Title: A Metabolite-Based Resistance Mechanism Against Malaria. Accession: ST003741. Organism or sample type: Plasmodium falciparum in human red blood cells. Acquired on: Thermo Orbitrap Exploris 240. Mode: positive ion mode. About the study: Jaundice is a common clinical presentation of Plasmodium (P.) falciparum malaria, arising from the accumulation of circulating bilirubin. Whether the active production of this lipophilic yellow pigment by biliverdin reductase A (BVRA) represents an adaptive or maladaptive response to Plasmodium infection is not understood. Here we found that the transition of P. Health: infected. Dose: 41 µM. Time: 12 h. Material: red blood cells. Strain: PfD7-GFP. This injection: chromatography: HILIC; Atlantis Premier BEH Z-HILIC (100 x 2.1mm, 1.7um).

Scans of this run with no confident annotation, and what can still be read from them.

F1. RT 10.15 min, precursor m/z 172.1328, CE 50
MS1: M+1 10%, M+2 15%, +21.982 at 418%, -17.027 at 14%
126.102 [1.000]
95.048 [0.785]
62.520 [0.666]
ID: Ion formula C9H18NO2+; adduct and structure open. A better scan would help confirm this. Much of the strong signal is not assigned to this ion.

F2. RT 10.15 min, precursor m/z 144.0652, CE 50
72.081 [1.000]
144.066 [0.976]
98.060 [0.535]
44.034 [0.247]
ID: Likely formula C6H9NO3 ([M+H]+, ion C6H10NO3+). Estimated probability 0.85. The spectrum may be mixed.
Fragment ions: m/z 72.081 C4H10N+ (loss of C2O3); m/z 98.060 C5H8NO+ (loss of CH2O2); m/z 144.066 precursor
Chance of each structure for C6H9NO3 [M+H]+: Trimethadione, CN1C(=O)OC(C)(C)C1=O: 0.38; other: 0.62

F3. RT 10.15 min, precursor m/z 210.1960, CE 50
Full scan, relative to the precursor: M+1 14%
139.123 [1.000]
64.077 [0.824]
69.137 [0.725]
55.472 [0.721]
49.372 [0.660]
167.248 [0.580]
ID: Tentative composition C12H24N3+. Much of the strong signal is not assigned to this ion.
